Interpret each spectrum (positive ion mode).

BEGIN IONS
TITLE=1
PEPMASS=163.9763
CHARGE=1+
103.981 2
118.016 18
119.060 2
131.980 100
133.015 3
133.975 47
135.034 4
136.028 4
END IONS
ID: Likely inorganic or metal-containing ion. This scan alone may not settle the call. Estimated probability 0.74. Observed at 960 s.

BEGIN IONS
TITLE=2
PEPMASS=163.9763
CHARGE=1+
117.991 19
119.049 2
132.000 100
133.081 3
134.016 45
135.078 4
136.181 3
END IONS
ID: Likely inorganic or metal-containing ion. This scan alone may not settle the call. Estimated probability 0.76. Observed at 961 s.

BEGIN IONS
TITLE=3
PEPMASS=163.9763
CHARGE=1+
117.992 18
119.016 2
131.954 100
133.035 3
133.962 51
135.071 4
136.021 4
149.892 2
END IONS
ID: Likely inorganic or metal-containing ion. This scan alone may not settle the call. Estimated probability 0.78. Observed at 962 s.

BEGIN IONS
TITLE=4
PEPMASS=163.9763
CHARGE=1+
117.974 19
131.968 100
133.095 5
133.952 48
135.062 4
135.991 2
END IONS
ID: Likely inorganic or metal-containing ion. This scan alone may not settle the call. Estimated probability 0.76. Observed at 963 s.

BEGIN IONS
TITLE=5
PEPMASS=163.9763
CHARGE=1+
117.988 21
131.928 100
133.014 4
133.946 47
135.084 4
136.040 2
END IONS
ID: Likely inorganic or metal-containing ion. This scan alone may not settle the call. Estimated probability 0.67. Observed at 964 s.

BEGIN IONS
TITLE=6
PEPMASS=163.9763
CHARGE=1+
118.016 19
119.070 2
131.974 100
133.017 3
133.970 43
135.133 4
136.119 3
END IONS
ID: Likely inorganic or metal-containing ion. This scan alone may not settle the call. Estimated probability 0.68. Observed at 965 s.

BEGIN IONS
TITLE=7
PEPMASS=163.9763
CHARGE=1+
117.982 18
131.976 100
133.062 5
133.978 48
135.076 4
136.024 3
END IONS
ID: Likely inorganic or metal-containing ion. This scan alone may not settle the call. Estimated probability 0.78. Observed at 966 s.

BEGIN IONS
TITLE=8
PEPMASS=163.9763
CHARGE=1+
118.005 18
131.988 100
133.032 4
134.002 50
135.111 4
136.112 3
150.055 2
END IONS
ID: Likely inorganic or metal-containing ion. This scan alone may not settle the call. Estimated probability 0.78. Observed at 967 s.

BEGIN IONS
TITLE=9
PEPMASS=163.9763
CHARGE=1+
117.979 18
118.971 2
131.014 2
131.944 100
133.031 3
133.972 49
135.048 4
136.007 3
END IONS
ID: Likely inorganic or metal-containing ion. This scan alone may not settle the call. Estimated probability 0.70. Observed at 968 s.

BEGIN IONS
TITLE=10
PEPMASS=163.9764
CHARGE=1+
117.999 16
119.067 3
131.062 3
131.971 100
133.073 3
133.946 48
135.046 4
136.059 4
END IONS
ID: Likely inorganic or metal-containing ion. This scan alone may not settle the call. Estimated probability 0.67. Observed at 969 s.

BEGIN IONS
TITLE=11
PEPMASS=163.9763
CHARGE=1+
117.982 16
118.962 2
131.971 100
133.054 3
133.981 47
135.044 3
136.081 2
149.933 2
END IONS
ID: Likely inorganic or metal-containing ion. This scan alone may not settle the call. Estimated probability 0.75. Observed at 970 s.

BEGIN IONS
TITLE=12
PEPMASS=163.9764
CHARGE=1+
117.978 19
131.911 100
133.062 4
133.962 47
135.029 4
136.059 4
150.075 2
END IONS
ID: Likely inorganic or metal-containing ion. This scan alone may not settle the call. Estimated probability 0.69. Observed at 971 s.

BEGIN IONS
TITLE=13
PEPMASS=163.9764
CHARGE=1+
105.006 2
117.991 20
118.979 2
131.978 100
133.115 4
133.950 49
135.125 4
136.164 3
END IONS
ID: Likely nickel adduct ion: NiC7H6O+. Estimated probability 0.71. Observed at 972 s.

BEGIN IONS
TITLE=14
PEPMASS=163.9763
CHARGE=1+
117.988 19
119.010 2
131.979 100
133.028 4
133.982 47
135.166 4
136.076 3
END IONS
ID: Likely inorganic or metal-containing ion. This scan alone may not settle the call. Estimated probability 0.78. Observed at 973 s.

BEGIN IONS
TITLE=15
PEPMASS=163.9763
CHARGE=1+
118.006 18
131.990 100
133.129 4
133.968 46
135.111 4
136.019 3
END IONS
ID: Likely inorganic or metal-containing ion. This scan alone may not settle the call. Estimated probability 0.75. Observed at 974 s.

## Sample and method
Organism or sample type: Homo sapiens
Instrument: LTQ Orbitrap Velos (Thermo Scientific)
Sample metadata: material: maternal plasma
Data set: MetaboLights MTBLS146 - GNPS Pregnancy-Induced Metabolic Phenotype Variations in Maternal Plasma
